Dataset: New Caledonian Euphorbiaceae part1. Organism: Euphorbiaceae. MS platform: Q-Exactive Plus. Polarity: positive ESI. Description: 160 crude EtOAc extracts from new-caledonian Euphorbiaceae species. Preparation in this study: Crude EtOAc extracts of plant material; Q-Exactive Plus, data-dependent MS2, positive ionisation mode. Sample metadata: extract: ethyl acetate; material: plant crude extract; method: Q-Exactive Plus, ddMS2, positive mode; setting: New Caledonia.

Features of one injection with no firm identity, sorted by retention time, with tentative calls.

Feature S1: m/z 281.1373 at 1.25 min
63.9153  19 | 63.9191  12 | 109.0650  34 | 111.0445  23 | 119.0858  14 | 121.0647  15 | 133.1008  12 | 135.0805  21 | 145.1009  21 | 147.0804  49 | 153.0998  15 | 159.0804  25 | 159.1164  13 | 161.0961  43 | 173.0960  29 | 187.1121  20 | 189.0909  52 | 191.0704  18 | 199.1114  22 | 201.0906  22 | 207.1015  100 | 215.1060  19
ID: Small ions: 145.1009 C11H13+, 135.0805 C9H11O+, 121.0647 C8H9O+, 119.0858 C9H11+, 111.0445 C6H7O2+, 109.0650 C7H9O+.

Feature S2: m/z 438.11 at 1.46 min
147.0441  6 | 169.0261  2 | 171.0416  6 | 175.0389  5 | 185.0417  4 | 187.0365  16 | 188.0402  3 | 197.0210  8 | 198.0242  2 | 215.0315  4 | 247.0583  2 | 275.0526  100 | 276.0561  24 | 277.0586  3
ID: Tentatively asperuloside, CC(=O)OCC1=CC2OC(=O)C3=COC(OC4OC(CO)C(O)C(O)C4O)C1C32 or a related isomer (C18H22O11, [M+Na]+). The selected precursor is its M+1 isotope peak. (p = 0.53)

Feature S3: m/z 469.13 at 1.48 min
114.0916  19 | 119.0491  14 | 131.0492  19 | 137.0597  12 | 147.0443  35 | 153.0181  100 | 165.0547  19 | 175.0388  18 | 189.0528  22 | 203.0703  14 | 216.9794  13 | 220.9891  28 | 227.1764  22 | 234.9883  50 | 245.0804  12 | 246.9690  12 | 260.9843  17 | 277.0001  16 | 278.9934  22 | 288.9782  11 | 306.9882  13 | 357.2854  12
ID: Small ions: 114.0916 C6H12NO+.

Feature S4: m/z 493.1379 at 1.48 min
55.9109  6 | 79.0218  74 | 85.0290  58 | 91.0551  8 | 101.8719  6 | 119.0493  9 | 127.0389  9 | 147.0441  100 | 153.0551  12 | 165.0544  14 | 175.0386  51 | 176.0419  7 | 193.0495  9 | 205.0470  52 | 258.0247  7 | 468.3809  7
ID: Small ions: 153.0551 C8H9O3+, 127.0389 C6H7O3+, 85.0290 C4H5O2+.

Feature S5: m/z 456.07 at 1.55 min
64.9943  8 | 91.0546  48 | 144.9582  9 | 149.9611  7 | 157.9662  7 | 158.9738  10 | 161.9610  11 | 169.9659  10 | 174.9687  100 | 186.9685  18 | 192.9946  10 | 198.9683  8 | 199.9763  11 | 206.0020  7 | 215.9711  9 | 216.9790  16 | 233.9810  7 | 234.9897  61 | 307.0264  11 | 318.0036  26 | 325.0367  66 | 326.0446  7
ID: Likely inorganic or metal-containing ion. (p = 0.80)

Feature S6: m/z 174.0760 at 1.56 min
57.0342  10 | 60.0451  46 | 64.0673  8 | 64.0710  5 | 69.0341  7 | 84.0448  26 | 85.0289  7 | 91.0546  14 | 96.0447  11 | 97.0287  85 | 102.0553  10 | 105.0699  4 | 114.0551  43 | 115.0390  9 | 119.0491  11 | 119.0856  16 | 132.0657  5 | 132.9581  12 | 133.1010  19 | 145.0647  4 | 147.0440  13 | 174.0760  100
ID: Small ions: 132.0657 C5H10NO3+, 115.0390 C5H7O3+, 114.0551 C5H8NO2+, 102.0553 C4H8NO2+, 97.0287 C5H5O2+, 96.0447 C5H6NO+, 85.0289 C4H5O2+, 84.0448 C4H6NO+, 69.0341 C4H5O+. Commonly read as 84.0448 (glutamate or glutamine fragment), though other structures fit.

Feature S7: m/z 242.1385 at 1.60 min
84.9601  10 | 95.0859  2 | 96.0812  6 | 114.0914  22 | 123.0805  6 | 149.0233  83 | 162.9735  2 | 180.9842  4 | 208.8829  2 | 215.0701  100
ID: Small ions: 123.0805 C8H11O+, 114.0914 C6H12NO+, 96.0812 C6H10N+.

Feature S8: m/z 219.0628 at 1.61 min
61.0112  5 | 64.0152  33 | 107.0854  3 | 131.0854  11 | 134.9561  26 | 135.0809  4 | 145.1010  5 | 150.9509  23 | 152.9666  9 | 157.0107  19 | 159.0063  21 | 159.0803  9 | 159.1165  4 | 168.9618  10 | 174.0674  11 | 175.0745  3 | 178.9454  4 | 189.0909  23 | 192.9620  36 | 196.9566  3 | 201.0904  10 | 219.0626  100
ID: Small ions: 135.0809 C9H11O+, 107.0854 C8H11+.

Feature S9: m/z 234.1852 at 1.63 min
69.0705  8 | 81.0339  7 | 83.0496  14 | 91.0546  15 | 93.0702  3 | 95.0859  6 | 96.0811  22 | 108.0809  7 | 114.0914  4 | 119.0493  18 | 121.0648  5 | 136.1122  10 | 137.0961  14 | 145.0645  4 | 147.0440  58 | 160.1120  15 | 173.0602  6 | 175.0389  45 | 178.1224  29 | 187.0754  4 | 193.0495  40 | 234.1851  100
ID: Small ions: 160.1120 C11H14N+, 137.0961 C9H13O+, 136.1122 C9H14N+, 121.0648 C8H9O+, 114.0914 C6H12NO+, 108.0809 C7H10N+, 96.0811 C6H10N+, 95.0859 C7H11+, 93.0702 C7H9+, 91.0546 C7H7+, 83.0496 C5H7O+, 81.0339 C5H5O+, 69.0705 C5H9+. Commonly read as 91.0546 (benzyl or tropylium), though other structures fit.

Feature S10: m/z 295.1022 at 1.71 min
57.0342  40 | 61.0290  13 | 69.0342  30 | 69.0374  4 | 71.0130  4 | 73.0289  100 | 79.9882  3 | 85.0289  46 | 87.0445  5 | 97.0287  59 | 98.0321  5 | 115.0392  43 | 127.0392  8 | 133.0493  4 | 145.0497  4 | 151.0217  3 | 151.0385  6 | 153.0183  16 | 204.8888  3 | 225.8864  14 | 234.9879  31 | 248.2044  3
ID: Small ions: 127.0392 C6H7O3+, 115.0392 C5H7O3+, 97.0287 C5H5O2+, 87.0445 C4H7O2+, 85.0289 C4H5O2+, 73.0289 C3H5O2+, 61.0290 C2H5O2+.

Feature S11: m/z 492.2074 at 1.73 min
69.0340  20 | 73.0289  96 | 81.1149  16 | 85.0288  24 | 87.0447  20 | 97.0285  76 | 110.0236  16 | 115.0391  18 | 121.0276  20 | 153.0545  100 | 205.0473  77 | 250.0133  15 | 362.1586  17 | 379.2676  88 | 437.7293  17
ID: Small ions: 153.0545 C8H9O3+, 115.0391 C5H7O3+, 110.0236 C5H4NO2+, 97.0285 C5H5O2+, 85.0288 C4H5O2+, 73.0289 C3H5O2+, 69.0340 C4H5O+.

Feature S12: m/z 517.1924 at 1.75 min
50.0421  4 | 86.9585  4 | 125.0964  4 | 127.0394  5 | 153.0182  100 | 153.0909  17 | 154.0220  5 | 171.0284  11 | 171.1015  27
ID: Small ions: 171.1015 C9H15O3+, 127.0394 C6H7O3+.

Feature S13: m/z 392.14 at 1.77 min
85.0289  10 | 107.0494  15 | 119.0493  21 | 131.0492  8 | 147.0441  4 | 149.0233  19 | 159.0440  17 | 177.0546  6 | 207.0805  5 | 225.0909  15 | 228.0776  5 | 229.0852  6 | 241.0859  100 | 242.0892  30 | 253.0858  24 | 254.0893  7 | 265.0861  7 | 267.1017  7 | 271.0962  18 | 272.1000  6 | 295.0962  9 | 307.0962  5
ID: Small ions: 107.0494 C7H7O+, 85.0289 C4H5O2+.

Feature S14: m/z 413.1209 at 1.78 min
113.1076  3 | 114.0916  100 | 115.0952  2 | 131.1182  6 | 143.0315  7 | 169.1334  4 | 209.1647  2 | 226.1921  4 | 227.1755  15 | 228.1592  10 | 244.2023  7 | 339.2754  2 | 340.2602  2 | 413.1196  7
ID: Small ions: 131.1182 C6H15N2O+, 114.0916 C6H12NO+.

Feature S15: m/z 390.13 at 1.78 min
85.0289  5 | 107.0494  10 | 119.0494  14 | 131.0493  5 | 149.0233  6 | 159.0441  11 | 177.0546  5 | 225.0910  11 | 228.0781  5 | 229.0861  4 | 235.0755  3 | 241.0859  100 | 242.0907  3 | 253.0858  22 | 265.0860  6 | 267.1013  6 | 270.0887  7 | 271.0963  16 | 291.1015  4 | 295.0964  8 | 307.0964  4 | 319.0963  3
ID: Small ions: 107.0494 C7H7O+, 85.0289 C4H5O2+.

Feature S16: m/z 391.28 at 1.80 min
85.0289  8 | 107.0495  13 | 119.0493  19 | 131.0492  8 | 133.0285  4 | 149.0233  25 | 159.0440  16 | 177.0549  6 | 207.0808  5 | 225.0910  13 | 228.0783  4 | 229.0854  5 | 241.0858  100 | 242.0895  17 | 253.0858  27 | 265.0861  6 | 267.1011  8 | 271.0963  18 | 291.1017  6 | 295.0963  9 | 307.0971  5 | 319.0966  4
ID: Small ions: 107.0495 C7H7O+, 85.0289 C4H5O2+.

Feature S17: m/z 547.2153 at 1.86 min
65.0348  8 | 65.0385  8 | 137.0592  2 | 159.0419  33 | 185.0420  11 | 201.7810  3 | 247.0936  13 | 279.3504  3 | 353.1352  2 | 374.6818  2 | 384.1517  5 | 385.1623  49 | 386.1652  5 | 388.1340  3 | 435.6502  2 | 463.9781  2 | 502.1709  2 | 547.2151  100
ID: Small ions: 65.0385 C5H5+.

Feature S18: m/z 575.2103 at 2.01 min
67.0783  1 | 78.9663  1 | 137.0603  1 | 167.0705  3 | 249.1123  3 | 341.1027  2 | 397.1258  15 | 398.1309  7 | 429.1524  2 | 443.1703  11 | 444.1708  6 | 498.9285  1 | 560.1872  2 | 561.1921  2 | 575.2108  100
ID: Small ions: 167.0705 C9H11O3+, 137.0603 C8H9O2+.

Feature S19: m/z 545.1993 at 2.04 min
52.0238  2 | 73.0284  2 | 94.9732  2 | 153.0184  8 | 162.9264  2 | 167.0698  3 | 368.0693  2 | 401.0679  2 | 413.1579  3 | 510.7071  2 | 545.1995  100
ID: Small ions: 73.0284 C3H5O2+.

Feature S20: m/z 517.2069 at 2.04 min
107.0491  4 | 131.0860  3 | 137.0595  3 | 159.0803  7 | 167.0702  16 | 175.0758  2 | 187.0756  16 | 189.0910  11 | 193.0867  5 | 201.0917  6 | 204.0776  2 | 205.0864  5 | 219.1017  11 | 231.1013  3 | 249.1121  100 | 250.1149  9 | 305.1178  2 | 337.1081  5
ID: Unassigned.

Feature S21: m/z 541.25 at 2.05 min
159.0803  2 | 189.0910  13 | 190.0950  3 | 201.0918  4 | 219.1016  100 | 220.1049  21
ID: No annotation.

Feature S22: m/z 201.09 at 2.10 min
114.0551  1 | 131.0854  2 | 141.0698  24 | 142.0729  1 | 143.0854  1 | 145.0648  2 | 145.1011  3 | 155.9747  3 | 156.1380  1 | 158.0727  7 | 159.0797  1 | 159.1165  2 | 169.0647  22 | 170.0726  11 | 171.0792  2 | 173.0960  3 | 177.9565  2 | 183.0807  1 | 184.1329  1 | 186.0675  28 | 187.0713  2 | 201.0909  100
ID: Small ions: 145.1011 C11H13+, 141.0698 C11H9+, 131.0854 C10H11+.
